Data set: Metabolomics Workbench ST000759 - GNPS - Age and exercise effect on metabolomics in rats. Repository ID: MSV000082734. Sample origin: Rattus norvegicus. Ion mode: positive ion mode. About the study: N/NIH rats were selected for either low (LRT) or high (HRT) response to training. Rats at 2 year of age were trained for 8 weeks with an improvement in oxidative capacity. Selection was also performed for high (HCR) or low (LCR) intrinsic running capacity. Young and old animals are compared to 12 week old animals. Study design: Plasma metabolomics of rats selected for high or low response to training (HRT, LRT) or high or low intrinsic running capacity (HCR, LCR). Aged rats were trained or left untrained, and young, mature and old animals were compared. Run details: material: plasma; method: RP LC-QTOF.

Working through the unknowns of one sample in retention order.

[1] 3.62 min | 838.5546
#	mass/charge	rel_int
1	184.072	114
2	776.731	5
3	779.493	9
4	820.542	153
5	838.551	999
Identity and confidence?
C46H81NO10P+; most likely C46H80NO10P as [M+H]+. No structure assigned. Class: Glycerophospholipids.
Peak formulas, by exact mass: 184.072: C9H12O4+•; 820.542: C46H79NO9P+; 838.551: C46H81NO10P+ precursor

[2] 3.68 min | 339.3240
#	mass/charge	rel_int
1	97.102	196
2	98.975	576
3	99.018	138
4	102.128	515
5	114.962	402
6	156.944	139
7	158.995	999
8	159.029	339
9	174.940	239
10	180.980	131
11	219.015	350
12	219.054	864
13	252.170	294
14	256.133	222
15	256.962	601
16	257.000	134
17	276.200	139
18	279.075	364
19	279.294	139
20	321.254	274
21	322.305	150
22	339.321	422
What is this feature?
Tentative composition C22H43O2+. Some main peaks are unassigned, so the spectrum may be mixed.

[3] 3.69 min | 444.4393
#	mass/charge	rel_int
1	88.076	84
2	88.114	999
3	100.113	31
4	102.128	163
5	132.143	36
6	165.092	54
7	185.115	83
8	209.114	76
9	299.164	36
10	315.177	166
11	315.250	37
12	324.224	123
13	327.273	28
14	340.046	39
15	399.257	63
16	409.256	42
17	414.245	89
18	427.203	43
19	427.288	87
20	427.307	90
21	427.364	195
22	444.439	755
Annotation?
Tentative composition C27H58NO3+.

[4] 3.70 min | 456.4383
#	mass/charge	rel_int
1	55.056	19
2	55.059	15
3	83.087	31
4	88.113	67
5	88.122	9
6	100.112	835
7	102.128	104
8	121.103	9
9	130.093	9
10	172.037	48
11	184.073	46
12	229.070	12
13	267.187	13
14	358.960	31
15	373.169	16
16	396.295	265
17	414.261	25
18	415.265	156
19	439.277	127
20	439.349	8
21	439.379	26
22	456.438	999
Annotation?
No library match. No confident formula. By mass alone: 102.128 C6H16N+, 100.112 C6H14N+, 88.113 C5H14N+.

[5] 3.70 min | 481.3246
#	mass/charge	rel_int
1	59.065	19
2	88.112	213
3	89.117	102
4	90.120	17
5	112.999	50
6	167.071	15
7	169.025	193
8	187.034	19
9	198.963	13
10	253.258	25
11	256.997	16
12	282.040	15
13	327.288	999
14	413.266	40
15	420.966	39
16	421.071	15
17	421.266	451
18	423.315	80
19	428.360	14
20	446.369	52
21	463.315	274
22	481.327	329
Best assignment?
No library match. Ranked ion formulas (unconfirmed): C26H45N2O6+ 0.76. If right, neutral C26H44N2O6, [M+H]+. Under C26H45N2O6+: main product ions: 463.315 C26H43N2O5+, 421.266 C23H37N2O5+, 327.288 C20H39O3+, 169.025 C6H5N2O4+, 112.999 C3HN2O3+, 88.112 C5H14N+. Mass differences fit H2O to 463.315.

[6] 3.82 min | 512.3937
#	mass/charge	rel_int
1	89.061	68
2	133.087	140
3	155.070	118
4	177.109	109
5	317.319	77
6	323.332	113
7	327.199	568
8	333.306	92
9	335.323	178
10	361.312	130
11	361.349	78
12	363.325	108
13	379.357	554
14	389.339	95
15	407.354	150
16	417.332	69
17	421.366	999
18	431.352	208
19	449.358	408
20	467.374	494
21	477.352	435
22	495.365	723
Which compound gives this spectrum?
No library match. No confident formula. Mass differences fit CH3NO to 467.374.

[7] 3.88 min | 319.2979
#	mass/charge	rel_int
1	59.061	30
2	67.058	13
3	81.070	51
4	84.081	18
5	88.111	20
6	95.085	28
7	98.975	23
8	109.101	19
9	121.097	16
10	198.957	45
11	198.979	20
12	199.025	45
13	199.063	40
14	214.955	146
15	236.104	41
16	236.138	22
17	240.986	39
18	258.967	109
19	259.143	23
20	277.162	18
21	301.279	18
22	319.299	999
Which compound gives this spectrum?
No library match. No confident formula. By mass alone: 109.101 C8H13+, 88.111 C5H14N+, 84.081 C5H10N+, 81.070 C6H9+, 59.061 C2H7N2+.

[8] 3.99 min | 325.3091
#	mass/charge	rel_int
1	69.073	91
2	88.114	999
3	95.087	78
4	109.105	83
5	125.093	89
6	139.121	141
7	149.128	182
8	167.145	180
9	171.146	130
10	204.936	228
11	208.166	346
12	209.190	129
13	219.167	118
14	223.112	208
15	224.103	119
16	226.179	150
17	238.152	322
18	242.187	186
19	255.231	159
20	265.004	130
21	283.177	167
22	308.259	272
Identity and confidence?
Tentative composition C21H41O2+. A better scan would help confirm this.

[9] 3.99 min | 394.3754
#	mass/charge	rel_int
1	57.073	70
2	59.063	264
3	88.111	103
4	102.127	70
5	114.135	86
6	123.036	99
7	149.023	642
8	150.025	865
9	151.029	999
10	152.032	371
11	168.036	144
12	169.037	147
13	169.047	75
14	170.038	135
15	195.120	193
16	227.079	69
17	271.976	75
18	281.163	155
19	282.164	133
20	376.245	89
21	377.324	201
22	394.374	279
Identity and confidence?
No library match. No confident formula. By mass alone: 102.127 C6H16N+, 88.111 C5H14N+.

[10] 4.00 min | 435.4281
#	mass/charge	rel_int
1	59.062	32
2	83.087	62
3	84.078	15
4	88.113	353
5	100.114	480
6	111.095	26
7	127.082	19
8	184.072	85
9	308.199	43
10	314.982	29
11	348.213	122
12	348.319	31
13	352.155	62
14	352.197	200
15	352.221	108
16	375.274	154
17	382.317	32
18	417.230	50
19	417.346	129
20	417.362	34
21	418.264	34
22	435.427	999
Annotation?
Tentative composition C28H55N2O+. A better scan would help confirm this.

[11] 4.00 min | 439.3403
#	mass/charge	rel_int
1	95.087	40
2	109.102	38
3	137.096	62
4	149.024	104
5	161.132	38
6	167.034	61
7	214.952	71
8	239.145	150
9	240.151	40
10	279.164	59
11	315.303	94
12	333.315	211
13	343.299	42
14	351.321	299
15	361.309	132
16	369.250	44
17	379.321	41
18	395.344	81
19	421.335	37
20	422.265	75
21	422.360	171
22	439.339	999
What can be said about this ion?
Tentative composition C26H47O5+. A better scan would help confirm this.

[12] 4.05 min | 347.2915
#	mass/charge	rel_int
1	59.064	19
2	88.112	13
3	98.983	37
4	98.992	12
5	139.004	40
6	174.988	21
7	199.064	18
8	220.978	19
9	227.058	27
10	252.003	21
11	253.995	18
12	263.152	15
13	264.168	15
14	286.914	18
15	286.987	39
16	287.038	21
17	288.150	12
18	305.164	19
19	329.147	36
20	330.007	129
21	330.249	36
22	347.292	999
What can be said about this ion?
Tentative composition C21H40NaO2+. Another ion of the same compound would help confirm this.

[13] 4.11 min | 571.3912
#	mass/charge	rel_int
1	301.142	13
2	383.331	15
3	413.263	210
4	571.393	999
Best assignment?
Tentative composition C33H56NaO6+.
Peak formulas, by exact mass: 383.331: C27H43O+; 413.263: C24H38NaO4+; 571.393: C33H56NaO6+ precursor
Chance of each structure for C33H56O6 [M+Na]+: CCCCCCCCC(=O)OC1CCC2(C)C(C1)CC(O)C1C2CC(O)C2(C)C(C(C)CCC(=O)O)CCC12 0.41; other 0.59

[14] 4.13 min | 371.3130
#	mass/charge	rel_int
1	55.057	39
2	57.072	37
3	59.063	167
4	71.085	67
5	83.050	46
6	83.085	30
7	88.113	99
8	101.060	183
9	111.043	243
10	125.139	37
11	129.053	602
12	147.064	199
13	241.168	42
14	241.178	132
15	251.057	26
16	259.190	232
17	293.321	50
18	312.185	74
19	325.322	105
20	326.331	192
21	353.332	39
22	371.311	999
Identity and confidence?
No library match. No confident formula. By mass alone: 101.060 C5H9O2+, 88.113 C5H14N+, 83.085 C6H11+, 83.050 C5H7O+, 71.085 C5H11+.

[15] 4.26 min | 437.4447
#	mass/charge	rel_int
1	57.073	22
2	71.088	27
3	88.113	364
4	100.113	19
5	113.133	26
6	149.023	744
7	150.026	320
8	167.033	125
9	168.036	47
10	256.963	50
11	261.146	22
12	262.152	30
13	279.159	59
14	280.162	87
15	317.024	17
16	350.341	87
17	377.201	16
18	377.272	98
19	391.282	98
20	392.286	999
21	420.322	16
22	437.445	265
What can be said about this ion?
Tentative composition C28H57N2O+. A better scan would help confirm this.

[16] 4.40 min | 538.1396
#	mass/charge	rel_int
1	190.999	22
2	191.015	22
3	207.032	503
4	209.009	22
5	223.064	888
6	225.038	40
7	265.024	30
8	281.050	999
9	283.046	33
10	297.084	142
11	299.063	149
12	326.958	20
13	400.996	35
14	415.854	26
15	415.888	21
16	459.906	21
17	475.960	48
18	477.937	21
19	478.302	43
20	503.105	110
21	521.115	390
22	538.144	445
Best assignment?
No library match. No confident formula. Mass differences fit NH3 to 521.115, H2O + NH3 to 503.105.

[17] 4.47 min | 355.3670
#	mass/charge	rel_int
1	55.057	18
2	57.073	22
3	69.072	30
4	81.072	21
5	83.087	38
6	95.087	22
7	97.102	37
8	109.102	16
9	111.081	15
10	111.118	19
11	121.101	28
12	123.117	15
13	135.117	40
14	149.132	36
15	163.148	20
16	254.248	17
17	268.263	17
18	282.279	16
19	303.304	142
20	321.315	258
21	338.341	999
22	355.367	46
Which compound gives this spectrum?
Tentative composition C22H47N2O+.
Peak formulas, by exact mass: 135.117: C10H15+; 338.341: C22H44NO+; 355.367: C22H47N2O+ precursor

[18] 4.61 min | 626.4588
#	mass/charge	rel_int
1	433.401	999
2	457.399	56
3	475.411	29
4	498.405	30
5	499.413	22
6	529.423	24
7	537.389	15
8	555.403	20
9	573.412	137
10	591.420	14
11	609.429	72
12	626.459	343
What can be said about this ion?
C35H64NO8+; most likely C35H60O8 as [M+NH4]+. No structure assigned.
Peak formulas, by exact mass: 433.401: C29H53O2+; 573.412: C35H57O6+; 626.459: C35H64NO8+ precursor
Chance of each structure for C35H60O8 [M+NH4]+: CCCCCCCCCCCCCCCCCCCCCCCc1cc(O)cc(OC2OC(C(=O)O)C(O)C(O)C2O)c1 (in silico) 0.14; CCCCCCCCCCCCCCCCCCCCCc1cc(OC)c(C)c(OC2OC(C(=O)O)C(O)C(O)C2O)c1 (in silico) 0.03; other 0.83

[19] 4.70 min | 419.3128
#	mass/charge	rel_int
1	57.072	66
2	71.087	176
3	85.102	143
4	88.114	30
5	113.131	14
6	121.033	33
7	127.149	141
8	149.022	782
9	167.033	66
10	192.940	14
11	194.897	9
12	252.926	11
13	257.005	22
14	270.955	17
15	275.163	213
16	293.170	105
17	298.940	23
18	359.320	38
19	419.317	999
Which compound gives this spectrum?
C26H43O4+; most likely C26H42O4 as [M+H]+. No structure assigned. Class: Benzene and substituted derivatives. A better scan would help confirm this.
Peak formulas, by exact mass: 85.102: C6H13+; 149.022: C8H5O3+; 167.033: C8H7O4+; 275.163: C17H23O3+; 419.317: C26H43O4+ precursor
Chance of each structure for C26H42O4 [M+H]+: Diisononyl phthalate, CC(C)CCCCCCOC(=O)c1ccccc1C(=O)OCCCCCCC(C)C 0.19; bis(4,5-dimethylheptyl) benzene-1,2-dicarboxylate, CCC(C)C(C)CCCOC(=O)c1ccccc1C(=O)OCCCC(C)C(C)CC 0.05; Bis(3,5,5-trimethylhexyl) phthalate, CC(CCOC(=O)c1ccccc1C(=O)OCCC(C)CC(C)(C)C)CC(C)(C)C 0.04; other 0.72

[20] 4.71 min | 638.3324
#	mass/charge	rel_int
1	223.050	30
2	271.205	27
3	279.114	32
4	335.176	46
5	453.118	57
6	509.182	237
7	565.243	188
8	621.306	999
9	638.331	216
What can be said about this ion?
Tentative composition C33H54NO7P2+.
Peak formulas, by exact mass: 509.182: C25H35O7P2+; 621.306: C33H51O7P2+; 638.331: C33H54NO7P2+ precursor
Chance of each structure for C33H50O7P2 [M+NH4]+: CC(C)(C)c1ccc(OP2OCC3(CO2)COP(=O)(Oc2ccc(C(C)(C)C)cc2C(C)(C)C)OC3)c(C(C)(C)C)c1 0.39; other 0.61

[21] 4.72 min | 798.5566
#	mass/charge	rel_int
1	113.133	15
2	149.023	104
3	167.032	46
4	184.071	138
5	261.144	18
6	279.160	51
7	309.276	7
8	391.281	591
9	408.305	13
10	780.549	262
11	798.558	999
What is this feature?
Tentative composition C44H81NO9P+. A better scan would help confirm this.

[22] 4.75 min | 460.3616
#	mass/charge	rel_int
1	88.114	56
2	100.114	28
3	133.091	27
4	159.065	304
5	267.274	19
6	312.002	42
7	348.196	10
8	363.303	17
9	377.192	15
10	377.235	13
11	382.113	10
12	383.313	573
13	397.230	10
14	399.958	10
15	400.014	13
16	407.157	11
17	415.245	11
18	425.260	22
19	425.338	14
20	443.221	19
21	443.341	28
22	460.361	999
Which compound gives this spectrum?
Tentative composition C25H50NO6+.
Peak formulas, by exact mass: 159.065: C7H11O4+; 383.313: C23H43O4+; 460.361: C25H50NO6+ precursor
